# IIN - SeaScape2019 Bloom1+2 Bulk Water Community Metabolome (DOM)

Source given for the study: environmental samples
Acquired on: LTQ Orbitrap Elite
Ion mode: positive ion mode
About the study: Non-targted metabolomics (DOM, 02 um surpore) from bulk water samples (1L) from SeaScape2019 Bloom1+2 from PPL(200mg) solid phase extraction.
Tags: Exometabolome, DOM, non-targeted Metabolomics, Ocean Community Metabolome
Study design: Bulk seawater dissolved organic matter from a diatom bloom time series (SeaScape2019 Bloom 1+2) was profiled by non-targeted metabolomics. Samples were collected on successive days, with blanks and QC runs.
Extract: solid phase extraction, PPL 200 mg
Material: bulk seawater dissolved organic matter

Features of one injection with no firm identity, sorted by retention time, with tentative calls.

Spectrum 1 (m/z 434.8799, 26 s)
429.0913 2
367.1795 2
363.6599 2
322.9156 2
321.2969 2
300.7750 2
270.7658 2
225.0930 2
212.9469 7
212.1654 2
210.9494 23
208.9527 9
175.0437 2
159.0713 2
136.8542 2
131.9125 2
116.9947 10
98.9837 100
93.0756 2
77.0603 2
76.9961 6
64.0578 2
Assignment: Likely inorganic or metal-containing ion. (p = 0.80)

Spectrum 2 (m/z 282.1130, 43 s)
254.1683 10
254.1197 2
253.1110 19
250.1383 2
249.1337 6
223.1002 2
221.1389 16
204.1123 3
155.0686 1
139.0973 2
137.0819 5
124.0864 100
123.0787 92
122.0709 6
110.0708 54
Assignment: Low-mass fragments fit 137.0819 C6H9N4+, 124.0864 C6H10N3+, 122.0709 C6H8N3+, 110.0708 C5H8N3+. No confident formula. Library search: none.

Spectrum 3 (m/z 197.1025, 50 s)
197.1027 39 precursor
179.1062 17
179.0700 2
169.1011 1
169.0861 2
161.0955 3
155.0701 1
151.1112 3
151.0744 2
151.0395 1
141.0542 1
138.0658 100 C6H8N3O+ loss of C2H5NO
137.0962 3
137.0596 2
135.1165 7
133.1010 2
126.0655 2
123.0801 1
109.0645 1
107.0850 2
Assignment: Best ion formula, uncertain: C8H13N4O2+. The call may need more than this one scan. (p = 0.81)

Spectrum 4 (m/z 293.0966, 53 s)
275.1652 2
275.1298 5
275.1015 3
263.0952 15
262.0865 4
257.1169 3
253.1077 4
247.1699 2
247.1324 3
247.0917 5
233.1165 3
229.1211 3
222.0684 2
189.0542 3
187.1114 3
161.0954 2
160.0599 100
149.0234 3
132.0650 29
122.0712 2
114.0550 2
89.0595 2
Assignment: Low-mass fragments fit 160.0599 C6H10NO4+, 132.0650 C5H10NO3+. No confident formula. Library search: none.

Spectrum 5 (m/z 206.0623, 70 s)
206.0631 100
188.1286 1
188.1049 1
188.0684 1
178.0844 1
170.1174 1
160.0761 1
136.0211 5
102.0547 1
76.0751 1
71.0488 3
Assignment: Formula candidates: C11H12NOS+, score 0.79. Top candidate: [M+H]+ of C11H11NOS. If C11H12NOS+: fragments: 160.0761 C10H10NO+, 136.0211 C7H6NS+, 71.0488 C4H7O+. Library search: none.

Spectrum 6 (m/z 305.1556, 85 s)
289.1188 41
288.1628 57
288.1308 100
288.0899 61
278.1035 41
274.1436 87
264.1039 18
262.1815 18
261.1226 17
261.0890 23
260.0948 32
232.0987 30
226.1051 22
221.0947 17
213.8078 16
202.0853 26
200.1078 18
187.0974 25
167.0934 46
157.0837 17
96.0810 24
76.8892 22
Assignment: Precursor loses NH3 to 288.1308. Low-mass fragments fit 96.0810 C6H10N+. No confident formula. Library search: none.

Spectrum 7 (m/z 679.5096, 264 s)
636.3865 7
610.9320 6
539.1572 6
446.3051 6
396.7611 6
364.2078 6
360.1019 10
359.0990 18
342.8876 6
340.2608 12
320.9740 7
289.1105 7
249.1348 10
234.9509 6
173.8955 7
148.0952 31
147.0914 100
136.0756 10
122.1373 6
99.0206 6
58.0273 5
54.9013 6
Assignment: Low-mass fragments fit 147.0914 C9H11N2+, 136.0756 C8H10NO+. No confident formula. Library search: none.

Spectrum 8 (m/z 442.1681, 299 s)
425.1366 43
424.2413 50
424.1502 53
407.1322 96 C20H23O9+ loss of H2O + NH3
406.1453 29
389.1221 66 C20H21O8+ loss of 2 H2O + NH3
379.1375 93 C19H23O8+ loss of CH5NO2
371.1116 28 C20H19O7+ loss of H9NO3
364.1405 29
361.1640 35
361.1267 100 C19H21O7+ loss of CH7NO3
360.1454 22
343.1541 32
343.1166 61 C19H19O6+ loss of CH9NO4
333.1330 46 C18H21O6+
325.1059 27 C19H17O5+
319.1158 25 C17H19O6+
317.1391 22
315.1218 48 C18H19O5+
136.0756 23
123.0787 22
122.0708 25
Assignment: Best ion formula, uncertain: C20H28NO10+. (p = 0.84)

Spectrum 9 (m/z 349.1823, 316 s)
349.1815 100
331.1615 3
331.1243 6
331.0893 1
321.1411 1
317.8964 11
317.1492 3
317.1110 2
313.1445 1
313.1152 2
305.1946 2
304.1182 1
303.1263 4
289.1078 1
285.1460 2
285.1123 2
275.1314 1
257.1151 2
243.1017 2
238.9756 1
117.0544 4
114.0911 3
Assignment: Best ion formula, uncertain: C14H30NaO8+. Another ion of the same compound would help confirm this.

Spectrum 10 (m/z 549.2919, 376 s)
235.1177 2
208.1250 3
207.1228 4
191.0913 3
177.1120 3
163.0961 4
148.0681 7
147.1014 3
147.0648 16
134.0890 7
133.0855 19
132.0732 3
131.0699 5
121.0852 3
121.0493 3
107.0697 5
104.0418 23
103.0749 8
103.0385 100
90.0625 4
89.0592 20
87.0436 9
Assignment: Low-mass fragments fit 147.0648 C6H11O4+, 133.0855 C6H13O3+, 131.0699 C6H11O3+, 103.0749 C5H11O2+, 103.0385 C4H7O3+, 89.0592 C4H9O2+, 87.0436 C4H7O2+. No confident formula. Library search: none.

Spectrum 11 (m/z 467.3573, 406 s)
467.3583 100 precursor
449.3478 62 C25H45N4O3+ loss of H2O
449.1869 1
355.2578 1
354.2748 4 C19H36N3O3+
353.2899 1
340.2589 2
339.2753 4 C18H35N4O2+
336.2639 16 C19H34N3O2+
335.2795 1
322.2483 7 C18H32N3O2+
242.1750 3 C13H24NO3+
241.1919 1
240.2059 1
228.1592 2
227.1747 1
226.1909 3 C12H24N3O+
223.1797 3 C13H23N2O+
209.1647 4 C12H21N2O+
128.1064 1
122.0712 1
114.0910 4 C6H12NO+
Assignment: Ion C25H47N4O4+, likely [M+H]+ of C25H46N4O4; structure open. (p = 0.90).
Ranked candidates for C25H46N4O4 [M+H]+: O=C1CCCCCCNC(=O)CCCCCNC(=O)CCCCCNC(=O)CCCCCN1 (in silico): 0.18 | other: 0.82

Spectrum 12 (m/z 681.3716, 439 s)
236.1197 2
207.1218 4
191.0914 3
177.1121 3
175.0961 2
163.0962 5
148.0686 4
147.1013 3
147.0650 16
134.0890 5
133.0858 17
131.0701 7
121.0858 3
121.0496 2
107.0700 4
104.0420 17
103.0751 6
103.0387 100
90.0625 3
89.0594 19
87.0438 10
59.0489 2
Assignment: Low-mass fragments fit 163.0962 C7H15O4+, 147.0650 C6H11O4+, 133.0858 C6H13O3+, 131.0701 C6H11O3+, 103.0751 C5H11O2+, 103.0387 C4H7O3+, 89.0594 C4H9O2+, 87.0438 C4H7O2+. Formula candidates: C38H53N2O9+, score 0.20. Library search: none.

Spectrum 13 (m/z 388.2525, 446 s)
388.2475 12
292.1747 5 C13H26NO6+ loss of C3H12O3
275.1483 50 C13H23O6+
260.1486 16
219.1220 8
187.0961 10 C9H15O4+
177.1117 3
175.0959 3
155.0698 3
143.0699 100 C7H11O3+
133.0857 7 C6H13O3+
131.0699 15 C6H11O3+
125.0595 4
111.0438 3
103.0749 3
101.0593 13 C5H9O2+
99.0436 34 C5H7O2+
89.0593 11 C4H9O2+
87.0436 28 C4H7O2+
85.0280 5 C4H5O2+
73.0280 7 C3H5O2+
71.0488 8 C4H7O+
Assignment: Best ion formula, uncertain: C16H38NO9+. (p = 0.58)

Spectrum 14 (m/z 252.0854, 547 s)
234.0396 2
194.0525 21
193.0491 100 C10H9O4+ loss of C2H5NO
190.0601 1
166.0495 7 C8H8NO3+ loss of C4H6O2
154.0732 3
150.0265 2
149.0230 28 C8H5O3+
86.0598 1
Assignment: Best ion formula, uncertain: C12H14NO5+. (p = 0.58)

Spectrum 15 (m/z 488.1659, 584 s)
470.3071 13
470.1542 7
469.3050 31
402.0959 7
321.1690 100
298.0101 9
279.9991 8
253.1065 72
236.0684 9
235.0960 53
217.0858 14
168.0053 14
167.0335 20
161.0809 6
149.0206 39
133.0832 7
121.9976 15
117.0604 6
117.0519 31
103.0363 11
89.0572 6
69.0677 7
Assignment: No confident formula. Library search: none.

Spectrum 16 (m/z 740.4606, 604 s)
177.1121 12 C8H17O4+
155.0699 7 C8H11O3+
147.1012 7 C7H15O3+
145.0854 17 C7H13O3+
143.0700 92 C7H11O3+
133.0856 66 C6H13O3+
131.0701 14 C6H11O3+
125.0595 18 C7H9O2+
117.0906 9 C6H13O2+
113.0594 36 C6H9O2+
107.0698 9 C4H11O3+
103.0750 23 C5H11O2+
101.0593 23 C5H9O2+
99.0436 38 C5H7O2+
95.0488 9 C6H7O+
89.0593 100 C4H9O2+
87.0437 53 C4H7O2+
85.0644 6 C5H9O+
73.0645 8 C4H9O+
73.0281 26 C3H5O2+
71.0489 11 C4H7O+
59.0488 11 C3H7O+
Assignment: Best ion formula, uncertain: C32H70NO17+. The call may need more than this one scan. (p = 0.54).
Ranked candidates for C32H66O17 [M+NH4]+: HO-PEG16-OH, OCCOCCOCCOCCOCCOCCOCCOCCOCCOCCOCCOCCOCCOCCOCCOCCO: 0.27 | other: 0.73

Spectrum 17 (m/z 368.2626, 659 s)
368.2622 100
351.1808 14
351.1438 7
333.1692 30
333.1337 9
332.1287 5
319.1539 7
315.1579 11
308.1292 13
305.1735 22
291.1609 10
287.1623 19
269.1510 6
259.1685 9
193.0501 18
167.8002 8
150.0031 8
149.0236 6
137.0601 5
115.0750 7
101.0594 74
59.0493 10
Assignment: Ion formula C17H38NO7+; adduct and structure open. A better scan would help confirm this.

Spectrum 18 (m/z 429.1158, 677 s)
429.1172 100 precursor
411.2175 2
411.1766 2
401.2055 3
393.2054 1
390.2024 2
385.0912 94 C20H17O8+ loss of C2H4O
383.2215 1
383.1842 1
359.0756 35 C18H15O8+ loss of C4H6O
343.0795 2
341.0650 33 C18H13O7+ loss of C4H8O2
263.0899 2
234.1121 12
219.0649 2
193.0492 24 C10H9O4+
175.0386 6 C10H7O3+
173.0963 3
161.0956 1
149.0231 36 C8H5O3+
135.0802 3
102.0547 3
Assignment: Ion C22H21O9+, likely [M+H]+ of C22H20O9; structure open. Likely class: Carboxylic acids and derivatives. (p = 0.84).
Ranked candidates for C22H20O9 [M+H]+: O=C1OCCOCCOC(=O)c2cccc(c2)C(=O)OCCOC(=O)c2cccc1c2: 0.27 | O=C1OCCOCCOC(=O)c2ccc(cc2)C(=O)OCCOC(=O)c2ccc1cc2: 0.27 | other: 0.46

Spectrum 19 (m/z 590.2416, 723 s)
509.1645 100 C24H29O12+ loss of C2H11NO2
465.1367 12
423.1286 12
379.1017 15
367.1371 7 C18H23O8+
323.1122 48 C16H19O7+
293.1008 17 C15H17O6+
281.1016 52 C14H17O6+
279.0859 48 C14H15O6+
253.0698 7 C12H13O6+
237.0756 18 C12H13O5+
235.0595 6 C12H11O5+
207.0653 5 C11H11O4+
193.0491 29 C10H9O4+
149.0232 4 C8H5O3+
143.0342 5 C6H7O4+
131.0701 8 C6H11O3+
122.0708 5
113.0595 11 C6H9O2+
89.0594 5 C4H9O2+
87.0438 35 C4H7O2+
73.0280 3
Assignment: Best ion formula, uncertain: C26H40NO14+. (p = 0.58)

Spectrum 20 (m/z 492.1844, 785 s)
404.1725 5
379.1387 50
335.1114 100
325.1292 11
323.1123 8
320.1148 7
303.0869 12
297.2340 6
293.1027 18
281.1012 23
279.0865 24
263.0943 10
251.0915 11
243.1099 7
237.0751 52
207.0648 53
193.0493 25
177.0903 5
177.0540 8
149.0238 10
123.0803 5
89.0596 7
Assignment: Low-mass fragments fit 123.0803 C8H11O+, 89.0596 C4H9O2+. No confident formula. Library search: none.

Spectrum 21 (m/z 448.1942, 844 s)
448.1960 11 precursor
335.1117 4
293.1013 100 C15H17O6+
237.0752 12 C12H13O5+
207.0648 2
195.0541 2
194.0526 3
193.0491 5 C10H9O4+
Assignment: Best ion formula, uncertain: C23H30NO8+. (p = 0.52)

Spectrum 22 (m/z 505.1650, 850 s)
505.1674 100 precursor
473.1410 71 C22H26NaO10+ loss of CH4O
407.1670 44 C19H28NaO8+ loss of C4H2O3
389.1567 6 C19H26NaO7+
375.1409 23 C18H24NaO7+
373.0894 3 C17H18NaO8+
367.1740 5 C19H27O7+
357.1300 3
335.1484 2
321.0939 1
271.0782 2
261.1110 1
257.0781 12 C13H14NaO4+
239.0529 1
236.1004 1
235.0963 5 C13H15O4+
217.0858 1
207.0641 1
193.0490 2
171.0049 1
149.0228 2
69.0697 1
Assignment: Ion C23H30NaO11+, likely [M+Na]+ of C23H30O11; structure open. (p = 0.86)
